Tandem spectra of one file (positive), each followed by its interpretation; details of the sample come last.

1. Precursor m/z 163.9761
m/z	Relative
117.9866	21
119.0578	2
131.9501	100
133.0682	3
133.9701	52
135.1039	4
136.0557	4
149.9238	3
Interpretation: Reads as inorganic or metal-containing ion. A better scan would help confirm this. Elutes at 1170 s.

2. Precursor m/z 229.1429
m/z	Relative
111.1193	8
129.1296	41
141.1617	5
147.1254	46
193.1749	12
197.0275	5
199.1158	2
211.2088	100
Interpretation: Best ion formula, uncertain: C12H21O4+. A better scan would help confirm this. Some main peaks are unassigned, so the spectrum may be mixed. Elutes at 1170 s.

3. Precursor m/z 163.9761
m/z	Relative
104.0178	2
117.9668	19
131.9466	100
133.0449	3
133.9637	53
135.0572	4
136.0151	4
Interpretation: Reads as inorganic or metal-containing ion. Elutes at 1171 s.

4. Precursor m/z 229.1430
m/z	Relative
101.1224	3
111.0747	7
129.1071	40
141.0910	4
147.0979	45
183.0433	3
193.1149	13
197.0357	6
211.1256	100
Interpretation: Best ion formula, uncertain: C12H21O4+. A better scan would help confirm this. Some main peaks are unassigned, so the spectrum may be mixed. Elutes at 1171 s.

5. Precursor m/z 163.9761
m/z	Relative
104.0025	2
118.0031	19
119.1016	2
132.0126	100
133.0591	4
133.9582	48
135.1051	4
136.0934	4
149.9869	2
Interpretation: Reads as inorganic or metal-containing ion. A better scan would help confirm this. Elutes at 1172 s.

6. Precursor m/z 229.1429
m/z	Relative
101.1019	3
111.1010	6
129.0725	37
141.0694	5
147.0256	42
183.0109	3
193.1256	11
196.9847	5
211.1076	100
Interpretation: Ion formula C12H21O4+; adduct and structure open. A better scan would help confirm this. Some main peaks are unassigned, so the spectrum may be mixed. Elutes at 1172 s.

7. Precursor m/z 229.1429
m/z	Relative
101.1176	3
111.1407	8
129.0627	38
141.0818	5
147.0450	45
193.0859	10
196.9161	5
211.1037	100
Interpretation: Best ion formula, uncertain: C12H21O4+. A better scan would help confirm this. Some main peaks are unassigned, so the spectrum may be mixed. Elutes at 1173 s.

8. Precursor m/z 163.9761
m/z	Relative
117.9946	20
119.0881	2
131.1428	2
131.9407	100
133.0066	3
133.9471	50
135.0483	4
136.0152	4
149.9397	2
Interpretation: Reads as inorganic or metal-containing ion. A better scan would help confirm this. Elutes at 1174 s.

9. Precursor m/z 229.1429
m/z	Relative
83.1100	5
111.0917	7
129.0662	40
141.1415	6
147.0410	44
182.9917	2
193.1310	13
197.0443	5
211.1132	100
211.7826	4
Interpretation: Best ion formula, uncertain: C12H21O4+. A better scan would help confirm this. Some main peaks are unassigned, so the spectrum may be mixed. Elutes at 1175 s.

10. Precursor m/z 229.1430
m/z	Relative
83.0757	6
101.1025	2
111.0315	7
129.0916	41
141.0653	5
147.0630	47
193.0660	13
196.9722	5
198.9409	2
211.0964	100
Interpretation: Ion formula C12H21O4+; adduct and structure open. A better scan would help confirm this. Some main peaks are unassigned, so the spectrum may be mixed. Elutes at 1175 s.

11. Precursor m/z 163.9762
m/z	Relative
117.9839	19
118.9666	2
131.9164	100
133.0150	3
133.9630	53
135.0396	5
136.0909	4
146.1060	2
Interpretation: Reads as inorganic or metal-containing ion. A better scan would help confirm this. Elutes at 1176 s.

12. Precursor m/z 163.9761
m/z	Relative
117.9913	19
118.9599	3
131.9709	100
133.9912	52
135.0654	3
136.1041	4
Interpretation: Reads as inorganic or metal-containing ion. A better scan would help confirm this. Elutes at 1177 s.

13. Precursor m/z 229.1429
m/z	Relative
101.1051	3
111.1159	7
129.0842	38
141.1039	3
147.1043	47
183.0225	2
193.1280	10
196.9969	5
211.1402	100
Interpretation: Best ion formula, uncertain: C12H21O4+. A better scan would help confirm this. Some main peaks are unassigned, so the spectrum may be mixed. Elutes at 1177 s.

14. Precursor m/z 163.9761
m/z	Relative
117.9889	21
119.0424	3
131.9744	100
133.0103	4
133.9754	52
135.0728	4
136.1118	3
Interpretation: Reads as inorganic or metal-containing ion. A better scan would help confirm this. Elutes at 1178 s.

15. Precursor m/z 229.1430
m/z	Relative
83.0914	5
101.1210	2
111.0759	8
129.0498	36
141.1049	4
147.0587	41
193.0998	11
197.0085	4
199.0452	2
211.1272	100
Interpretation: Best ion formula, uncertain: C12H21O4+. A better scan would help confirm this. Some main peaks are unassigned, so the spectrum may be mixed. Elutes at 1178 s.

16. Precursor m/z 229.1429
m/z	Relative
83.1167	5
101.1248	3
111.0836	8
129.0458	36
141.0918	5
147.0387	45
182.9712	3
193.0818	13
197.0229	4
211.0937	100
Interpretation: Best ion formula, uncertain: C12H21O4+. A better scan would help confirm this. Some main peaks are unassigned, so the spectrum may be mixed. Elutes at 1179 s.

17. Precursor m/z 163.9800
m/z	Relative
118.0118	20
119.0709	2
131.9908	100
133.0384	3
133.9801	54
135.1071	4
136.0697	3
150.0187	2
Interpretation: Likely chromium adduct ion: CrC5H6NO2+. A better scan would help confirm this. Elutes at 1179 s.

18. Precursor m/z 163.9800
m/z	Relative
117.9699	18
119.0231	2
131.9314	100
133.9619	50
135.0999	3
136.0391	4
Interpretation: Reads as inorganic or metal-containing ion. Elutes at 1180 s.

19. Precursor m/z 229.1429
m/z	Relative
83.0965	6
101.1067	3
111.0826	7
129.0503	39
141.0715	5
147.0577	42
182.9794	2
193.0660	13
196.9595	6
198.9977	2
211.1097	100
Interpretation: Ion formula C12H21O4+; adduct and structure open. A better scan would help confirm this. Some main peaks are unassigned, so the spectrum may be mixed. Elutes at 1180 s.

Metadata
Instrument: LTQ Orbitrap Velos (Thermo Scientific)
This injection: run type: pooled QC
Study: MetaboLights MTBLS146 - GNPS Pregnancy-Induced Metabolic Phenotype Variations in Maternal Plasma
